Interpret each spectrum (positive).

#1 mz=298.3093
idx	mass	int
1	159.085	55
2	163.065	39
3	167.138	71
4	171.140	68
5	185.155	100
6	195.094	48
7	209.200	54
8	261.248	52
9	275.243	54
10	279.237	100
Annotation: Best ion formula, uncertain: C19H40NO+. A better scan would help confirm this. Some main peaks are unassigned, so the spectrum may be mixed. Eluted at 486 s.

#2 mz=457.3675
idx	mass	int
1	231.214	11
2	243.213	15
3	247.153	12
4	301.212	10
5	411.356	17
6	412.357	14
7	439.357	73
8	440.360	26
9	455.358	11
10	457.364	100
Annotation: Composition C30H49O3+; not identified further. Eluted at 489 s.

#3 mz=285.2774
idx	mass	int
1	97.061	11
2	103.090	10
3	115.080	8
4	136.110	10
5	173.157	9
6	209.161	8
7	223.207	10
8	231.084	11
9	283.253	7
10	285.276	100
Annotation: Best ion formula, uncertain: C18H37O2+. A better scan would help confirm this. Eluted at 491 s.

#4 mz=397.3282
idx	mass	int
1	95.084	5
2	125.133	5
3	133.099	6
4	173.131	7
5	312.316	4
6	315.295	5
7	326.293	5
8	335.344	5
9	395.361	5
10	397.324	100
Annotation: By mass alone: 125.133 C9H17+. No confident formula. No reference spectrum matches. Eluted at 483 s.

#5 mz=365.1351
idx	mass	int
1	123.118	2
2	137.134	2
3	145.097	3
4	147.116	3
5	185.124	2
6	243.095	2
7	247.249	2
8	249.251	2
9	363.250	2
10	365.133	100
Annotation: Best ion formula, uncertain: C20H22NaO5+. This ion alone may not settle the call. Eluted at 481 s.

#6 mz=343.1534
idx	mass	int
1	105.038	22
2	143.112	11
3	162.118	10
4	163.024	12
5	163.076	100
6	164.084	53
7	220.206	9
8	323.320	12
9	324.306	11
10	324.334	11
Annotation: Likely Di(propylene glycol) dibenzoate, CC(COCC(C)OC(=O)c1ccccc1)OC(=O)c1ccccc1 (C20H22O5, [M+H]+). A better scan would help confirm this. Eluted at 489 s.
Possible structures for C20H22O5 [M+H]+ (probability): Di(propylene glycol) dibenzoate, CC(COCC(C)OC(=O)c1ccccc1)OC(=O)c1ccccc1: 0.77 | 2-(2-benzoyloxypropoxy)propyl benzoate, CC(COC(=O)c1ccccc1)OCC(C)OC(=O)c1ccccc1: 0.03 | something else: 0.20
Peaks: m/z 163.076 C10H11O2+ from *CC(C)OC(=O)c1ccccc1

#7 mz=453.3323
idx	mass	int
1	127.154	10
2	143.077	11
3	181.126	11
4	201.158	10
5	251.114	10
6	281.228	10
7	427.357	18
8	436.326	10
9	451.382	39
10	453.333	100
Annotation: Best ion formula, uncertain: C30H45O3+. A better scan would help confirm this. Eluted at 480 s.

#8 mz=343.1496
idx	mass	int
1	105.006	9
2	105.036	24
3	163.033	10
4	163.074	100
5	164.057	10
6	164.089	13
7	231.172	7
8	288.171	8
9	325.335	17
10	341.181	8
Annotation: [M+H]+ of C20H22O5; best candidate, uncertain: Di(propylene glycol) dibenzoate, CC(COCC(C)OC(=O)c1ccccc1)OC(=O)c1ccccc1. A better scan would help confirm this. Eluted at 490 s.
Possible structures for C20H22O5 [M+H]+ (probability): Di(propylene glycol) dibenzoate, CC(COCC(C)OC(=O)c1ccccc1)OC(=O)c1ccccc1: 0.70 | 3-(3-benzoyloxypropoxy)propyl benzoate, O=C(OCCCOCCCOC(=O)c1ccccc1)c1ccccc1: 0.07 | 2-(2-benzoyloxypropoxy)propyl benzoate, CC(COC(=O)c1ccccc1)OCC(C)OC(=O)c1ccccc1: 0.06 | something else: 0.17
Peaks: m/z 163.074 C10H11O2+ loss of C10H12O3

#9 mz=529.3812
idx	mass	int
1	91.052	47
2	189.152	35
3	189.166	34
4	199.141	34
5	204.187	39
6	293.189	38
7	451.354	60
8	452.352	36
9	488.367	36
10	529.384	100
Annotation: Best ion formula, uncertain: C33H53O5+. A better scan would help confirm this. Eluted at 484 s.

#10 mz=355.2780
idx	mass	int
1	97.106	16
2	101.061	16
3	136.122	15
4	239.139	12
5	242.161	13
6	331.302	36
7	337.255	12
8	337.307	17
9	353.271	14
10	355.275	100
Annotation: By mass alone: 101.061 C5H9O2+. No confident formula. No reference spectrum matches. Eluted at 479 s.

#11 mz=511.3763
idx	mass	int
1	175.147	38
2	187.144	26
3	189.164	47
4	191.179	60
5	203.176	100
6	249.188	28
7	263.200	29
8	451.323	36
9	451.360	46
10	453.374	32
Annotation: Best ion formula, uncertain: C33H51O4+. Eluted at 484 s.
Possible structures (probability): COC(=O)C12CCC(C)C(C)C1C1=CCC3C4(C)CCC(OC(C)=O)C(C)(C)C4CCC3(C)C1(C)C(O)C2 as [M+H-H2O]+: 0.15 | C=CC(=O)OC1CCC2(C)C(CCC3(C)C2CC=C2C4CC(C)(C)CCC4(C(=O)O)CCC23C)C1(C)C as [M+H]+: 0.07 | COC(=O)COC(=O)C12CCC(C)C(C)C1C1=CCC3C4(C)CCC(O)C(C)(C)C4CCC3(C)C1(C)CC2 as [M+H-H2O]+: 0.04 | something else: 0.74
Peaks: m/z 175.147 C13H19+ | m/z 189.164 C14H21+ | m/z 191.179 C14H23+ | m/z 263.200 C17H27O2+ | m/z 451.323 C30H43O3+ loss of C3H8O | m/z 451.360 C31H47O2+ loss of C2H4O2 | m/z 453.374 C31H49O2+ loss of C2H2O2

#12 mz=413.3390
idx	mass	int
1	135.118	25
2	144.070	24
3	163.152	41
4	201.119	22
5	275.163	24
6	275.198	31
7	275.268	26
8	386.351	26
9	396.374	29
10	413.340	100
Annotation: Best ion formula, uncertain: C28H45O2+. A better scan would help confirm this. Some main peaks are unassigned, so the spectrum may be mixed. Eluted at 480 s.

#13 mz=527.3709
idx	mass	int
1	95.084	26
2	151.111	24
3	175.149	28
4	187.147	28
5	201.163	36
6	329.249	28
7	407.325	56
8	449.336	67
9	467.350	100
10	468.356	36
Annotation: Best ion formula, uncertain: C33H51O5+. Eluted at 477 s.
Possible structures for C33H50O5 [M+H]+ (probability): COC(=O)C12CCC3(C)C(=CCC4C5(C)CCC(=O)C(C)(C)C5CCC43C)C1CC(C)(C)C(OC(C)=O)C2: 0.29 | something else: 0.71
Peaks: m/z 95.084 C7H11+ | m/z 151.111 C10H15O+ | m/z 175.149 C13H19+ | m/z 187.147 C14H19+ | m/z 201.163 C15H21+ | m/z 329.249 C22H33O2+ loss of C11H18O3 | m/z 467.350 C31H47O3+ loss of C2H4O2

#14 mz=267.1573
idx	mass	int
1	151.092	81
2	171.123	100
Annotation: Composition C15H23O4+; not identified further. A better scan would help confirm this. Eluted at 487 s.

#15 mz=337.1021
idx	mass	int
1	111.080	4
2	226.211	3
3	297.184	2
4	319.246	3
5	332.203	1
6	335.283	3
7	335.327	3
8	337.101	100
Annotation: Best ion formula, uncertain: C18H18NaO5+. This ion alone may not settle the call. Eluted at 488 s.

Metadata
Source: Homo sapiens
Mass spectrometer: maXis
Method: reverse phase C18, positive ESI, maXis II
Clinical group: deceased
Treatment: decomposition of donor body outdoors
Extract: 80% methanol
Material: skin swab
Data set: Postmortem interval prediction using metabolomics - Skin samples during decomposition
